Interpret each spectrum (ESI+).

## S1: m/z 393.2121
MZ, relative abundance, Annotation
393.2118, 100, C19H29N4O5+ precursor
300.1103, 10, 
279.1379, 9, 
267.1147, 4, C16H15N2O2+ (C3H14N2O3 lost)
266.0392, 3, 
240.0924, 8, 
230.1071, 3, 
216.0921, 17, 
159.0972, 3, 
147.1187, 3, C11H15+
146.0648, 3, 
136.0805, 7, 
120.0851, 7, 
116.0756, 3, 
110.0750, 9, 
86.1012, 9, 
72.0873, 3, 
70.0701, 5, 
Assignment: Ion formula probably C19H29N4O5+. Another ion of the same compound would help confirm this. tR 3.2 min.

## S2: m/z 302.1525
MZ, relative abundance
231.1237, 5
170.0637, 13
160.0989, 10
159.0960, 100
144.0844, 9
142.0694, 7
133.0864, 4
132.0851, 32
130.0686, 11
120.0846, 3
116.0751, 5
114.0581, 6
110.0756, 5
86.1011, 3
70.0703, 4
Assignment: Ion formula probably C16H20N3O3+. This scan alone may not settle the call. Some main peaks are unassigned, so the spectrum may be mixed. tR 3.2 min.

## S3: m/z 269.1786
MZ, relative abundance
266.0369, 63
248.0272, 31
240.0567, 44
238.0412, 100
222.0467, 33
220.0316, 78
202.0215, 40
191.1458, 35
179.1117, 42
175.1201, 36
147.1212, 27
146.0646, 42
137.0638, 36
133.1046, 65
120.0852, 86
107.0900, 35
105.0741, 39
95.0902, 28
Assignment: Ion formula probably C15H25O4+. This scan alone may not settle the call. Some main peaks are unassigned, so the spectrum may be mixed. tR 3.1 min.

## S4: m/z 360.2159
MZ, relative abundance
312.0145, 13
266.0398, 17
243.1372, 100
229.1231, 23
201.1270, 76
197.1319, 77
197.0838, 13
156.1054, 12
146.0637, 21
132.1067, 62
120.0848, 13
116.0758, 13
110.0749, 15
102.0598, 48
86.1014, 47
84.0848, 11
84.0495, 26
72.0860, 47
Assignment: C16H30N3O6+; most likely C16H29N3O6 as [M+H]+. No structure assigned. Some main peaks are unassigned, so the spectrum may be mixed. tR 3.1 min.

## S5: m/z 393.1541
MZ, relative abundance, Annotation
301.1156, 11, 
300.1128, 59, C14H14N5O3+ (C2H7NO3 lost)
279.1374, 23, 
266.0359, 7, 
246.1023, 12, C11H12N5O2+ (C5H9NO4 lost)
243.0918, 8, C12H11N4O2+ (C4H10N2O4 lost)
241.0967, 8, 
240.0920, 41, C12H10N5O+ (C4H11NO5 lost)
230.1074, 12, C11H12N5O+ (C5H9NO5 lost)
217.0947, 15, 
216.0918, 100, 
204.0913, 6, 
136.0799, 10, 
130.0900, 7, 
120.0830, 10, C8H10N+
110.0758, 8, 
86.0999, 13, 
70.0701, 8, 
Assignment: [M+H]+ of C16H20N6O6; best candidate, uncertain: COC(=O)NC(C(=O)OC)C(O)Cc1c(C)nc2n(C)c3nc[nH]c3c(=O)n12. tR 3.2 min.
Candidates for C16H20N6O6 [M+H]+, with the chance of each: COC(=O)NC(C(=O)OC)C(O)Cc1c(C)nc2n(C)c3nc[nH]c3c(=O)n12 (53%); something else (47%)

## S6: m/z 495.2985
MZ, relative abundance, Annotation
495.2988, 100, C28H39N4O4+ precursor
479.2749, 4, 
478.2725, 12, C28H36N3O4+ (NH3 lost)
467.2753, 10, 
466.2722, 27, C27H36N3O4+ (CH3N lost)
453.2601, 3, 
452.2566, 9, C26H34N3O4+ (C2H5N lost)
422.2186, 3, 
421.2148, 10, C25H29N2O4+ (C3H10N2 lost)
350.1775, 5, C22H24NO3+ (C6H15N3O lost)
271.1003, 3, 
253.0898, 3, 
229.2059, 3, C11H25N4O+
225.0947, 7, C15H13O2+
155.1221, 10, 
129.1427, 4, 
112.1165, 7, 
100.0803, 4, 
Assignment: C28H39N4O4+; most likely C28H38N4O4 as [M+H]+. No structure assigned. Class: Macrolactams. tR 3.2 min.
Candidates for C28H38N4O4 [M+H]+, with the chance of each: O=C1CC2NCCCNCCCCN(CCCN1)C(=O)CCc1ccc(O)c(c1)Oc1ccc2cc1 (in silico) (17%); something else (83%)

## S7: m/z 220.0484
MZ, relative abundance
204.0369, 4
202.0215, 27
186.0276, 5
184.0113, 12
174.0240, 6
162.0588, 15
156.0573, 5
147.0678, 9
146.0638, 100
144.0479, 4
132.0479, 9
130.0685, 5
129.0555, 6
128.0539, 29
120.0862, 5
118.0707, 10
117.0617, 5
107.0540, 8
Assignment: Tentative formulas, best first: C8H14NO2S2+ (score 0.37, explains 58%). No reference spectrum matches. tR 3.1 min.

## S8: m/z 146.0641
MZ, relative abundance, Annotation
146.0645, 39, C6H12NOS+ precursor
132.0483, 3, 
130.0482, 5, 
129.0512, 33, 
128.0537, 100, C6H10NS+ (H2O lost)
119.0529, 4, 
118.0687, 6, C5H12NS+ (CO lost)
117.0611, 9, 
105.0488, 8, 
101.0430, 4, C5H9S+ (CH3NO lost)
95.0539, 4, 
91.0590, 15, C4H11S+ (C2HNO lost)
77.0437, 3, 
Assignment: C6H12NOS+; most likely C6H11NOS as [M+H]+. No structure assigned. This scan alone may not settle the call. tR 3.1 min.

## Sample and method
Sample origin: Mus musculus
Mass spectrometer: impact
Run details: health: Chagas disease (infected); method: LC-MS C18 positive ESI, maXis Impact; material: feces; infection phase: post; latitude and longitude as deposited: 32.84 N, 117.26 W; time: day 28 post-infection; extract: 50% methanol; treatment: Trypanosoma cruzi infection (CL+Luc)
